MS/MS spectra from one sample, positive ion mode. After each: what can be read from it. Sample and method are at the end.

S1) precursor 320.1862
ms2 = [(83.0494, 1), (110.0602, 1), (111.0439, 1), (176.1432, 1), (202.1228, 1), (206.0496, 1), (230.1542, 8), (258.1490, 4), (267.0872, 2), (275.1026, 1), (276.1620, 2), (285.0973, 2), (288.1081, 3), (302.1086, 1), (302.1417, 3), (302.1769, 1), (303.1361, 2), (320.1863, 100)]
Ion formula probably C18H26NO4+. This spectrum alone may not be enough to confirm it. Confidence 0.55. RT 0.8 min.
Peak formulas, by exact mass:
- 320.1863 C18H26NO4+ (precursor)
- 258.1490 C16H20NO2+ (C2H6O2 lost)
- 230.1542 C15H20NO+ (C3H6O3 lost)
- 202.1228 C13H16NO+ (C5H10O3 lost)
- 176.1432 C12H18N+ (C6H8O4 lost)
- 111.0439 C6H7O2+
- 110.0602 C6H8NO+
- 83.0494 C5H7O+

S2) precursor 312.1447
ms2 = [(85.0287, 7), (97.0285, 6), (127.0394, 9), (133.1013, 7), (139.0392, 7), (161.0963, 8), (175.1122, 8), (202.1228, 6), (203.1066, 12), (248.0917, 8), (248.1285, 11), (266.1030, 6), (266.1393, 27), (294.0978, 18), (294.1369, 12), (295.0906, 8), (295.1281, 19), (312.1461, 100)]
Tentatively Domoic acid, CC(=CC=CC(C)C(=O)O)C1CNC(C(=O)O)C1CC(=O)O or a related isomer (C15H21NO6, [M+H]+). Confidence 0.61. RT 0.8 min.
Peak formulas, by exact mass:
- 312.1461 C15H22NO6+ (precursor)
- 266.1393 C14H20NO4+ (CH2O2 lost)
- 266.1030 C13H16NO5+ (C2H6O lost)
- 248.1285 C14H18NO3+ (CH2O2 + H2O lost)
- 248.0917 C13H14NO4+ (C2H8O2 lost)
- 203.1066 C13H15O2+ (C2H7NO4 lost)
- 202.1228 C13H16NO+ (C2H6O5 lost)
- 175.1122 C12H15O+ (C3H7NO5 lost)
- 161.0963 C11H13O+ (C4H9NO5 lost)
- 139.0392 C7H7O3+ (C8H15NO3 lost)
- 133.1013 C10H13+ (C5H9NO6 lost)
- 127.0394 C6H7O3+ (C9H15NO3 lost)
- 97.0285 C5H5O2+
- 85.0287 C4H5O2+
Candidates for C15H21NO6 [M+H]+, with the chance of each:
- Domoic acid, CC(=CC=CC(C)C(=O)O)C1CNC(C(=O)O)C1CC(=O)O: 0.36
- none of these: 0.64

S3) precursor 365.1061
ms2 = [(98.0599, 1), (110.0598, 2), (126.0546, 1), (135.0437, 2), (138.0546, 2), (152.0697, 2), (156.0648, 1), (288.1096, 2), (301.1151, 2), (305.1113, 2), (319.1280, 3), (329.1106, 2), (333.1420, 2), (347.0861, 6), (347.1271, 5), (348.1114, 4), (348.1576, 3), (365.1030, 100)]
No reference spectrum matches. No confident formula. Fragments with one fitting formula: 110.0598 C6H8NO+, 98.0599 C5H8NO+. RT 0.8 min.

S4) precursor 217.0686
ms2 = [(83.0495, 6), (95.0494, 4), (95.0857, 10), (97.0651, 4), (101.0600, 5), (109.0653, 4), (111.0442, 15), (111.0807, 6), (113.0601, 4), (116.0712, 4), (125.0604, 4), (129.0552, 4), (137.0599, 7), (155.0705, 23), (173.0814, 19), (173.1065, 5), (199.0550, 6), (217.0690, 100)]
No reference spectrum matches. No confident formula. Fragments with one fitting formula: 101.0600 C5H9O2+. RT 0.8 min.

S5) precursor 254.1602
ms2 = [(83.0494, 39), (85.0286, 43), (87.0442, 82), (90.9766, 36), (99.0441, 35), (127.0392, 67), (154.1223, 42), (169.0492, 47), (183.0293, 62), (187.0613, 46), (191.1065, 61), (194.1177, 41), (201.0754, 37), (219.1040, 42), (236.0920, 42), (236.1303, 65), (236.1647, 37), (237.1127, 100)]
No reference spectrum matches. No confident formula. RT 0.8 min.

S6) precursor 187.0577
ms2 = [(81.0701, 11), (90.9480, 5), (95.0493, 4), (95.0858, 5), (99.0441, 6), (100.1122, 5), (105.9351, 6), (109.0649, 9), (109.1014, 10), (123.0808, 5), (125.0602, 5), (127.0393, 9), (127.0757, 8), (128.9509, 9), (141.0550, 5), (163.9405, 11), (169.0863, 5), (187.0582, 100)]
Ion formula probably C6H12NaO5+. RT 0.9 min.

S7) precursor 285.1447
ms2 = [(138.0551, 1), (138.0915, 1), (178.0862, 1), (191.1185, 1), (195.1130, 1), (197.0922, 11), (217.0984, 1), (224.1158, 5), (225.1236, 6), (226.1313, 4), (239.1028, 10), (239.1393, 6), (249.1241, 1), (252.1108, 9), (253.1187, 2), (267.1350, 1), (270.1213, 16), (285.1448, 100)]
Likely Palythene, CC=CNC1=C(OC)C(=NCC(=O)O)CC(O)(CO)C1 (C13H20N2O5, [M+H]+). Class: Carboxylic acids and derivatives. Confidence 0.76. RT 0.9 min.
Peak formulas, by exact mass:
- 285.1448 C13H21N2O5+ (precursor)
- 270.1213 C12H18N2O5+•
- 267.1350 C13H19N2O4+ (H2O lost)
- 253.1187 C12H17N2O4+ (CH4O lost)
- 252.1108 C12H16N2O4+•
- 249.1241 C13H17N2O3+ (2 H2O lost)
- 239.1393 C12H19N2O3+ (CH2O2 lost)
- 239.1028 C11H15N2O4+ (C2H6O lost)
- 226.1313 C11H18N2O3+•
- 225.1236 C11H17N2O3+ (C2H4O2 lost)
- 224.1158 C11H16N2O3+•
- 197.0922 C9H13N2O3+ (C4H8O2 lost)
- 195.1130 C10H15N2O2+ (C3H6O3 lost)
- 178.0862 C10H12NO2+ (C3H9NO3 lost)
- 138.0915 C8H12NO+ (C5H9NO4 lost)
- 138.0551 C7H8NO2+ (C6H13NO3 lost)
Candidates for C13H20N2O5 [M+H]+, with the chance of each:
- Palythene, CC=CNC1=C(OC)C(=NCC(=O)O)CC(O)(CO)C1: 0.76
- none of these: 0.24

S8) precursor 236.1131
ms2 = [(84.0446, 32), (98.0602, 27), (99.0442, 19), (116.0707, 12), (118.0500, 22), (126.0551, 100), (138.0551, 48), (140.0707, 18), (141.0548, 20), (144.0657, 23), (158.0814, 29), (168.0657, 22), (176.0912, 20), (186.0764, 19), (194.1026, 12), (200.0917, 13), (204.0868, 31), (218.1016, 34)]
[M+H]+ of C9H17NO6; probably Methyl 2-acetamido-2-deoxy-glucopyranoside, COC1OC(CO)C(O)C(O)C1NC(C)=O or a near isomer. Class: Organooxygen compounds. Confidence 0.75. RT 0.9 min.
Peak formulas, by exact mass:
- 218.1016 C9H16NO5+ (H2O lost)
- 204.0868 C8H14NO5+ (CH4O lost)
- 200.0917 C9H14NO4+ (2 H2O lost)
- 194.1026 C7H16NO5+ (C2H2O lost)
- 186.0764 C8H12NO4+ (CH6O2 lost)
- 176.0912 C7H14NO4+ (C2H4O2 lost)
- 168.0657 C8H10NO3+ (CH8O3 lost)
- 158.0814 C7H12NO3+ (C2H6O3 lost)
- 144.0657 C6H10NO3+ (C3H8O3 lost)
- 141.0548 C7H9O3+ (C2H9NO3 lost)
- 140.0707 C7H10NO2+ (C2H8O4 lost)
- 138.0551 C7H8NO2+ (C2H10O4 lost)
- 126.0551 C6H8NO2+ (C3H10O4 lost)
- 118.0500 C4H8NO3+ (C5H10O3 lost)
- 116.0707 C5H10NO2+ (C4H8O4 lost)
- 99.0442 C5H7O2+ (C4H11NO4 lost)
- 98.0602 C5H8NO+ (C4H10O5 lost)
- 84.0446 C4H6NO+ (C5H12O5 lost)

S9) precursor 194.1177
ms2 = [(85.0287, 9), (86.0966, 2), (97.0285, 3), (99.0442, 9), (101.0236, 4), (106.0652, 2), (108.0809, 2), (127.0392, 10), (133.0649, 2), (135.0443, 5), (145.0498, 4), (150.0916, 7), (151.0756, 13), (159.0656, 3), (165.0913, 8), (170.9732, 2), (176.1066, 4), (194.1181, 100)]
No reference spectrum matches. No confident formula. Neutral losses: H2O to 176.1066, C3H9N to 135.0443. Fragments with one fitting formula: 165.0913 C10H13O2+, 151.0756 C9H11O2+, 150.0916 C9H12NO+, 108.0809 C7H10N+, 106.0652 C7H8N+, 99.0442 C5H7O2+, 97.0285 C5H5O2+, 86.0966 C5H12N+, 85.0287 C4H5O2+. RT 0.9 min.

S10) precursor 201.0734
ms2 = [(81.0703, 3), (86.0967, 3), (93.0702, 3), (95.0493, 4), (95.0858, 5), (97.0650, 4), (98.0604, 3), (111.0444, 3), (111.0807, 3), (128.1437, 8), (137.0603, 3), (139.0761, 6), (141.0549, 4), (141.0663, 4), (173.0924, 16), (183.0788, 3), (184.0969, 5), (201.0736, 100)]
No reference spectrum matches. No confident formula. Fragments with one fitting formula: 141.0663 C6H9N2O2+, 98.0604 C5H8NO+. RT 1.0 min.

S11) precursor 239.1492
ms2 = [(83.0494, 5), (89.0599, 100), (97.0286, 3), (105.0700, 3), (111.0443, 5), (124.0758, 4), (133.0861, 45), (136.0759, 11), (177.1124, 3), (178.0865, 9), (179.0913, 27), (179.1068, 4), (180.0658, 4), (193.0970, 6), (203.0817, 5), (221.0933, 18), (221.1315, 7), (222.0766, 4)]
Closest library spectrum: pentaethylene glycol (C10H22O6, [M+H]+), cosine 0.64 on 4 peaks; too weak to name it. Formula candidates: C10H23O6+ (58% of fragment height). Fragments with one fitting formula: 136.0759 C8H10NO+, 133.0861 C6H13O3+, 89.0599 C4H9O2+. RT 1.0 min.

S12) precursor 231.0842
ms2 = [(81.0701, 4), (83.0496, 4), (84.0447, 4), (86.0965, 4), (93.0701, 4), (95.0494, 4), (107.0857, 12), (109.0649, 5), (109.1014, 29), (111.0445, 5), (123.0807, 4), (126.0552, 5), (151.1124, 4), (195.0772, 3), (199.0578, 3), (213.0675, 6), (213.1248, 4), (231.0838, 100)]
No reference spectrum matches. No confident formula. Neutral losses: CH4O to 199.0578. Fragments with one fitting formula: 126.0552 C6H8NO2+, 107.0857 C8H11+, 95.0494 C6H7O+, 93.0701 C7H9+, 84.0447 C4H6NO+, 81.0701 C6H9+. RT 1.0 min.

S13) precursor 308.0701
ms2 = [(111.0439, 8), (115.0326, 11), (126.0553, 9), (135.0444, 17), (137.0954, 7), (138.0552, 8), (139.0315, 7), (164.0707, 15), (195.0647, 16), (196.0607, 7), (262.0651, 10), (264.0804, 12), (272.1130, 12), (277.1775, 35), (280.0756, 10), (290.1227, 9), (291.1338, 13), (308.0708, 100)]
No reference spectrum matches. No confident formula. Neutral losses: CO to 280.0756, CO2 to 264.0804, CH2O2 to 262.0651. Fragments with one fitting formula: 138.0552 C7H8NO2+, 126.0553 C6H8NO2+, 111.0439 C6H7O2+. RT 1.0 min.

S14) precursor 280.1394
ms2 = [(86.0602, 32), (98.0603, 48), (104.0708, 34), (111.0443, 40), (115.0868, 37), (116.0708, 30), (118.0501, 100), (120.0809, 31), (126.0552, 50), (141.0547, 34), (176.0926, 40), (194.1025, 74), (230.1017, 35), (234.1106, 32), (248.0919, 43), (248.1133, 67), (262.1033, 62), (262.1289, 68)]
C11H22NO7+; most likely C11H21NO7 as [M+H]+. No structure assigned. Confidence 0.87. RT 1.0 min.
Peak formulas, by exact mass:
- 262.1289 C11H20NO6+ (H2O lost)
- 248.1133 C10H18NO6+ (CH4O lost)
- 230.1017 C10H16NO5+ (CH6O2 lost)
- 194.1025 C7H16NO5+ (C4H6O2 lost)
- 176.0926 C7H14NO4+ (C4H8O3 lost)
- 141.0547 C7H9O3+ (C4H13NO4 lost)
- 126.0552 C6H8NO2+ (C5H14O5 lost)
- 120.0809 C8H10N+ (C3H12O7 lost)
- 118.0501 C4H8NO3+ (C7H14O4 lost)
- 116.0708 C5H10NO2+ (C6H12O5 lost)
- 111.0443 C6H7O2+ (C5H15NO5 lost)
- 104.0708 C4H10NO2+ (C7H12O5 lost)
- 98.0603 C5H8NO+ (C6H14O6 lost)
- 86.0602 C4H8NO+ (C7H14O6 lost)

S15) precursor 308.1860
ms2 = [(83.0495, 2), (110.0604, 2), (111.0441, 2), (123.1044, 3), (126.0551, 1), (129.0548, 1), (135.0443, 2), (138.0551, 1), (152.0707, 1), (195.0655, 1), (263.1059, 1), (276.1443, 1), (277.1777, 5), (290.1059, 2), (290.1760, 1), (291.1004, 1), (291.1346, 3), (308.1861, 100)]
Ion formula probably C17H26NO4+. Confidence 0.54. RT 1.0 min.
Peak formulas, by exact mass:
- 308.1861 C17H26NO4+ (precursor)
- 290.1760 C17H24NO3+ (H2O lost)
- 195.0655 C10H11O4+ (C7H15N lost)
- 152.0707 C8H10NO2+ (C9H16O2 lost)
- 138.0551 C7H8NO2+ (C10H18O2 lost)
- 135.0443 C8H7O2+ (C9H19NO2 lost)
- 129.0548 C6H9O3+ (C11H17NO lost)
- 126.0551 C6H8NO2+ (C11H18O2 lost)
- 111.0441 C6H7O2+ (C11H19NO2 lost)
- 110.0604 C6H8NO+ (C11H18O3 lost)
- 83.0495 C5H7O+

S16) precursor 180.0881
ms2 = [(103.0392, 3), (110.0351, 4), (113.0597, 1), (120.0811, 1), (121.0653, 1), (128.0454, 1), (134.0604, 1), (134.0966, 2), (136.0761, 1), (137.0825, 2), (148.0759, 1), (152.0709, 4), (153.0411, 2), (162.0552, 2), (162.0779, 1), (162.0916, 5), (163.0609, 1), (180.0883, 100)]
C7H10N5O+; most likely C7H9N5O as [M+H]+. No structure assigned. RT 1.1 min.

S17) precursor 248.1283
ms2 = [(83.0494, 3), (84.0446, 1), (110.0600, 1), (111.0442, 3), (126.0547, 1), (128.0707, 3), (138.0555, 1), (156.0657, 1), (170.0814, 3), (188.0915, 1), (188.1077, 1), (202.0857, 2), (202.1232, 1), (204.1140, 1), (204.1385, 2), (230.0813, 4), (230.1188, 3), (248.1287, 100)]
Composition C14H18NO3+; not identified further. Confidence 0.99. RT 1.1 min.
Peak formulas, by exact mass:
- 248.1287 C14H18NO3+ (precursor)
- 204.1385 C13H18NO+ (CO2 lost)
- 204.1140 C13H16O2+•
- 202.1232 C13H16NO+ (CH2O2 lost)
- 202.0857 C12H12NO2+ (C2H6O lost)
- 188.1077 C12H14NO+ (C2H4O2 lost)
- 170.0814 C8H12NO3+ (C6H6 lost)
- 156.0657 C7H10NO3+ (C7H8 lost)
- 138.0555 C7H8NO2+ (C7H10O lost)
- 128.0707 C6H10NO2+ (C8H8O lost)
- 126.0547 C6H8NO2+ (C8H10O lost)
- 111.0442 C6H7O2+ (C8H11NO lost)
- 110.0600 C6H8NO+ (C8H10O2 lost)
- 84.0446 C4H6NO+ (C10H12O2 lost)
- 83.0494 C5H7O+ (C9H11NO2 lost)

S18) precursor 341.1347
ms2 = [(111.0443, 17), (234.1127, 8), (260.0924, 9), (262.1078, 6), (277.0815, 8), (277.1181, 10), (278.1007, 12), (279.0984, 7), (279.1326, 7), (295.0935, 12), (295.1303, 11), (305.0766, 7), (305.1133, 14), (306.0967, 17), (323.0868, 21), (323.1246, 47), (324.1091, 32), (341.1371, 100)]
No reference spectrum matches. No confident formula. Neutral losses: NH3 to 324.1091, H2O to 323.1246, H2O + NH3 to 306.0967, 2 H2O to 305.1133. Fragments with one fitting formula: 111.0443 C6H7O2+. RT 1.1 min.

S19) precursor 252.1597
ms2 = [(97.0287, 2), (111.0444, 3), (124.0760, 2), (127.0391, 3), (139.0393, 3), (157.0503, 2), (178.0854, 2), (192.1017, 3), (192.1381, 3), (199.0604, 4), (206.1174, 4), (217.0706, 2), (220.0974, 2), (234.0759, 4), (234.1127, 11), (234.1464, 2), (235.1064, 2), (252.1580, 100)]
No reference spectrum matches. No confident formula. Neutral losses: C2H6O to 206.1174, C2H4O2 to 192.1381. Fragments with one fitting formula: 139.0393 C7H7O3+, 127.0391 C6H7O3+, 124.0760 C7H10NO+, 111.0444 C6H7O2+, 97.0287 C5H5O2+. RT 1.1 min.

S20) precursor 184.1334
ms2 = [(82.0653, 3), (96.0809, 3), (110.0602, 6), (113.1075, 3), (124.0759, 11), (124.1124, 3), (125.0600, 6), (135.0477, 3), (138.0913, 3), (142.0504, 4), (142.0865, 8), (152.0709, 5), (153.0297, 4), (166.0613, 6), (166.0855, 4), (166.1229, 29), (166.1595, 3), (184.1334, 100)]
C10H18NO2+; most likely C10H17NO2 as [M+H]+. No structure assigned. Confidence 0.87. RT 1.2 min.
Peak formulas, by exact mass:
- 184.1334 C10H18NO2+ (precursor)
- 166.1229 C10H16NO+ (H2O lost)
- 142.0865 C7H12NO2+ (C3H6 lost)
- 138.0913 C8H12NO+ (C2H6O lost)
- 125.0600 C7H9O2+ (C3H9N lost)
- 124.1124 C8H14N+ (C2H4O2 lost)
- 124.0759 C7H10NO+ (C3H8O lost)
- 110.0602 C6H8NO+ (C4H10O lost)
- 96.0809 C6H10N+ (C4H8O2 lost)
- 82.0653 C5H8N+ (C5H10O2 lost)

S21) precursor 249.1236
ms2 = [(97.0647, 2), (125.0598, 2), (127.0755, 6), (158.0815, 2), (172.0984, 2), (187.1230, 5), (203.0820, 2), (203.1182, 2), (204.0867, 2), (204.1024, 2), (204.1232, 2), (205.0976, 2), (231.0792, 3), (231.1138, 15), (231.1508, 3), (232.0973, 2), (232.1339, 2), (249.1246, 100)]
C13H17N2O3+; most likely C13H16N2O3 as [M+H]+. No structure assigned. A better scan would help confirm this. Confidence 0.80. RT 1.3 min.
Peak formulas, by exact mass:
- 249.1246 C13H17N2O3+ (precursor)
- 232.0973 C13H14NO3+ (NH3 lost)
- 231.1138 C13H15N2O2+ (H2O lost)
- 205.0976 C11H13N2O2+ (C2H4O lost)
- 204.1024 C12H14NO2+ (CH3NO lost)
- 203.1182 C12H15N2O+ (CH2O2 lost)
- 203.0820 C11H11N2O2+ (C2H6O lost)
- 187.1230 C12H15N2+ (CH2O3 lost)
- 158.0815 C7H12NO3+ (C6H5N lost)
- 127.0755 C7H11O2+ (C6H6N2O lost)
- 125.0598 C7H9O2+ (C6H8N2O lost)
- 97.0647 C6H9O+ (C7H8N2O2 lost)

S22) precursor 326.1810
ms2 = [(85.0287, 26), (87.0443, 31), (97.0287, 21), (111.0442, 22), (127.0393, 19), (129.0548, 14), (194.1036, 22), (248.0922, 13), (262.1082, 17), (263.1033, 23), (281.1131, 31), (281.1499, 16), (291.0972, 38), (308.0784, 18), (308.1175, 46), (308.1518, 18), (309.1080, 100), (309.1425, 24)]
Ion formula probably C13H28NO8+. This spectrum alone may not be enough to confirm it. RT 1.3 min.

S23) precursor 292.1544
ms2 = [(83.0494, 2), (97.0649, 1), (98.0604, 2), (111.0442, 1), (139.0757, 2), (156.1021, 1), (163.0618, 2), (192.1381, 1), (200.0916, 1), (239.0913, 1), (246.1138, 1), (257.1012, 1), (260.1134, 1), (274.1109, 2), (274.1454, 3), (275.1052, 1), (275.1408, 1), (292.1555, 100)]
Composition C16H22NO4+; not identified further. Confidence 0.96. RT 1.3 min.
Peak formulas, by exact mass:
- 292.1555 C16H22NO4+ (precursor)
- 200.0916 C9H14NO4+ (C7H8 lost)
- 192.1381 C12H18NO+ (C4H4O3 lost)
- 156.1021 C8H14NO2+ (C8H8O2 lost)
- 139.0757 C8H11O2+ (C8H11NO2 lost)
- 111.0442 C6H7O2+ (C10H15NO2 lost)
- 98.0604 C5H8NO+ (C11H14O3 lost)
- 97.0649 C6H9O+ (C10H13NO3 lost)
- 83.0494 C5H7O+

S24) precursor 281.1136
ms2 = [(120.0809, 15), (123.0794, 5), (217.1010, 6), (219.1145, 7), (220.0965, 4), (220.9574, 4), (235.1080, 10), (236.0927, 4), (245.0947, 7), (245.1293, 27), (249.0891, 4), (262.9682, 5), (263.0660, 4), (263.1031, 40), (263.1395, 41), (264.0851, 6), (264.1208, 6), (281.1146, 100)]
Ion formula probably C13H17N2O5+. This spectrum alone may not be enough to confirm it. RT 1.3 min.

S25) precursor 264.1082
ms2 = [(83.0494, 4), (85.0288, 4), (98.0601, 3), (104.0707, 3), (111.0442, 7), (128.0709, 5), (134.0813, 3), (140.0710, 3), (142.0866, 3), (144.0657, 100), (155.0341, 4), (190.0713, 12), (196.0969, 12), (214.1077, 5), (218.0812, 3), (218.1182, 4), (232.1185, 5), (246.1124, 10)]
C10H18NO7+; most likely C10H17NO7 as [M+H]+. No structure assigned. Confidence 0.73. RT 1.4 min.
Peak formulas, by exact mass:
- 190.0713 C7H12NO5+ (C3H6O2 lost)
- 155.0341 C7H7O4+ (C3H11NO3 lost)
- 144.0657 C6H10NO3+ (C4H8O4 lost)
- 128.0709 C6H10NO2+ (C4H8O5 lost)
- 111.0442 C6H7O2+ (C4H11NO5 lost)
- 83.0494 C5H7O+ (C5H11NO6 lost)
Candidates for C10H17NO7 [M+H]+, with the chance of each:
- CC(O)C(NC(CCCC(=O)O)C(=O)O)C(=O)O: 0.09
- 2-acetamido-5-(2,3-dihydroxypropoxy)-5-oxopentanoic acid, CC(=O)NC(CCC(=O)OCC(O)CO)C(=O)O: 0.08
- none of these: 0.83

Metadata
Source given for the study: Ocean Environmental Samples
Acquired on: Q Exactive
This injection: method: Q Exactive
Project: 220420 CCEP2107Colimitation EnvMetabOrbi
Tags: Ocean
